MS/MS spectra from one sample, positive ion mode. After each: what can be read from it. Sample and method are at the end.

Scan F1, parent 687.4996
intense, 40-100% | 81.0701 [C6H9+]; 95.0855 [C7H11+]; 109.1023; 573.4888 [C37H65O4+]; 575.5035 [C37H67O4+]; 576.5084
moderate, 10-40% | 79.0552 [C6H7+]; 83.0865 [C6H11+]; 85.1021 [C6H13+]; 93.0708 [C7H9+]; 97.1021 [C7H13+]; 105.0705 [C8H9+]; 107.0869; 121.1025; 123.1181; 135.1183; 155.0118; 169.0286; 261.2248; 313.2794; 574.4912
faint, 0-10% | 89.0602; 91.0548 [C7H7+]; 113.0004 [CH6O4P+]; 117.0921; 119.0863 [C9H11+]; 131.0868; 133.1027; 145.1021 [C11H13+]; 147.1185; 149.1341; 239.2405; 263.2406; 317.2524; 447.3542; 575.4175
Annotation: Ion C38H72O8P+, likely [M+H]+ of C38H71O8P; structure open. This scan alone may not settle the call. Estimated probability 0.76. RT = 417 s.
Possible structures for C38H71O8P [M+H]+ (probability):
CCCCCC=CCC=CCCCCCCCC(=O)OC(COC(=O)CCCCCCCCCCCCCCC)COP(=O)(O)OC: 0.15
CCCCCCCC=CCCCCCCCC(=O)OCC(COP(=O)(O)OC)OC(=O)CCCCCCCC=CCCCCCCC: 0.03
something else: 0.82

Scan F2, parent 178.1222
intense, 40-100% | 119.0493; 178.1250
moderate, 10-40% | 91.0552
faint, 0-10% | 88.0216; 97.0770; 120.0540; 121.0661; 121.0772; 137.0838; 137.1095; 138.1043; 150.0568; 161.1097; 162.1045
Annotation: Neutral losses: C3H9N to 119.0493. Fragments with one fitting formula: 91.0552 C7H7+. Formula candidates: C11H16NO+ (52% of fragment height). RT = 417 s

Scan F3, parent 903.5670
intense, 40-100% | 503.2439; 537.2501 [C32H33N4O4+]; 538.2561; 565.2451 [C33H33N4O5+]; 625.2661 [C35H37N4O7+]
moderate, 10-40% | 451.2131; 465.2297; 493.2627; 494.2671; 504.2484; 521.2552; 522.2573; 539.2585; 547.2324 [C33H31N4O4+]; 566.2497; 581.2784 [C34H37N4O5+]; 607.2548 [C35H35N4O6+]; 608.2607; 624.2631; 626.2695; 885.5507 [C55H73N4O6+ (H2O lost)]; 886.5541; 903.5645 [C55H75N4O7+ precursor]
faint, 0-10% | 452.2259; 466.2349 [C26H32N3O5+]; 477.2692 [C24H37N4O6+]; 519.2468 [C30H35N2O6+]; 520.2532; 523.2468; 548.2415; 567.2604 [C33H35N4O5+]; 582.2936 [C35H40N3O5+]; 627.2870; 887.5748
Annotation: Tentative composition C55H75N4O7+. This scan alone may not settle the call. Estimated probability 0.72. RT = 415 s.
Possible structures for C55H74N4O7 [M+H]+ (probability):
C=Cc1c(C)c2cc3nc(c4c5nc(cc6[nH]c(cc1[nH]2)c(C)c6CC)C(C)=C5C(=O)OC4(O)C(=O)OC)C(CCC(=O)OCC=C(C)CCCC(C)CCCC(C)CCCC(C)C)C3C: 0.07
CCC1=C(C)C2=NC1=CC1=C(C)C3=C(O)C(O)(C(=O)OC)C(=C4NC(=CC5=NC(=C2)C(C(C)=O)=C5C)C(C)C4CCC(=O)OCC=C(C)CCCC(C)CCCC(C)CCCC(C)C)C3=N1: 0.04
something else: 0.89

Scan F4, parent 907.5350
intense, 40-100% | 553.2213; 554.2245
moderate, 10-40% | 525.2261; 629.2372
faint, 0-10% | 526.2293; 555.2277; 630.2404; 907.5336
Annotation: Tentative composition C55H72N4NaO6+. Estimated probability 0.51. RT = 417 s.
Possible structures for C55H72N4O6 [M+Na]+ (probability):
Pheophytin-b, C=Cc1c(C)c2cc3nc(c4c5[nH]c(cc6nc(cc1[nH]2)C(C=O)=C6CC)c(C)c5C(=O)C4C(=O)OC)C(CCC(=O)OCC=C(C)CCCC(C)CCCC(C)CCCC(C)C)C3C: 0.13
something else: 0.87

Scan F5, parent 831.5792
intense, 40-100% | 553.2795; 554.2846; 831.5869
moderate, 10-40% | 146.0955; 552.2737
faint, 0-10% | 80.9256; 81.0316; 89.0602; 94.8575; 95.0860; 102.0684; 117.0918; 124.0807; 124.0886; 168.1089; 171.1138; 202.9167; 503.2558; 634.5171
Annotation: Fragments with one fitting formula: 117.0918 C6H13O2+, 95.0860 C7H11+. RT = 419 s

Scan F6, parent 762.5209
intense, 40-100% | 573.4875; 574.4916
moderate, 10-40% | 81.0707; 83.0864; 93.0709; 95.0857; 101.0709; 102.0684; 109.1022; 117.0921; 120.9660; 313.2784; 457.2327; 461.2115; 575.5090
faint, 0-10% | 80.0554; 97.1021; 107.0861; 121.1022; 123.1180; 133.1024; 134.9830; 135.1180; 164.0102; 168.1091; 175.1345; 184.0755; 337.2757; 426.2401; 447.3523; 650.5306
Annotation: Fragments with one fitting formula: 121.1022 C9H13+, 109.1022 C8H13+, 101.0709 C4H9N2O+, 97.1021 C7H13+, 95.0857 C7H11+, 83.0864 C6H11+, 81.0707 C6H9+. RT = 419 s

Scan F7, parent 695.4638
intense, 40-100% | 81.0701 [C6H9+]; 95.0856 [C7H11+]; 120.9661; 575.5032 [C35H68NaO4+]; 597.4852 [C37H66NaO4+ (H3PO4 lost)]; 598.4881
moderate, 10-40% | 83.0857 [C6H11+]; 85.1021 [C6H13+]; 93.0700 [C7H9+]; 107.0866; 109.1013 [C8H13+]; 121.1027; 123.1173 [C9H15+]; 576.5048; 599.5015 [C37H68NaO4+ (HO4P lost)]; 695.4639 [C37H69NaO8P+ precursor]
faint, 0-10% | 79.0549 [C6H7+]; 97.1019 [C7H13+]; 135.1181; 137.1337; 146.0955; 147.1184; 282.2834; 447.3515; 678.6871
Annotation: Ion C37H69NaO8P+, likely [M+Na]+ of C37H69O8P; structure open. Likely class: Glycerophospholipids. Estimated probability 0.94. RT = 418 s

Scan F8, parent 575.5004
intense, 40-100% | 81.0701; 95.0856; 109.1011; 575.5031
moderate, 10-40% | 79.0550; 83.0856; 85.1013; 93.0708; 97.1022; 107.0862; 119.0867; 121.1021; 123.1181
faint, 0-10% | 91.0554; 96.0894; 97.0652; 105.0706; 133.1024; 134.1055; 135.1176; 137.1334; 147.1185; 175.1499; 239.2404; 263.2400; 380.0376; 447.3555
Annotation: Fragments with one fitting formula: 137.1334 C10H17+, 135.1176 C10H15+, 121.1021 C9H13+, 109.1011 C8H13+, 107.0862 C8H11+, 97.1022 C7H13+, 95.0856 C7H11+, 93.0708 C7H9+, 85.1013 C6H13+, 83.0856 C6H11+, 81.0701 C6H9+, 79.0550 C6H7+. RT = 418 s

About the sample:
Organism: Zea mays with Bacillus subtilis
Acquired on: Q-Exactive
Preparation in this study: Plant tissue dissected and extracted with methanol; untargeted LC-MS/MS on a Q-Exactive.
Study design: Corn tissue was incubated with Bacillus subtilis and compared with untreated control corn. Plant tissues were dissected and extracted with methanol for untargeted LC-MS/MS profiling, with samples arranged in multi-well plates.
Material: corn plant tissue
Treatment: Bacillus subtilis inoculation
Extract: methanol
Dataset: Corn-Bacillus Interaction V
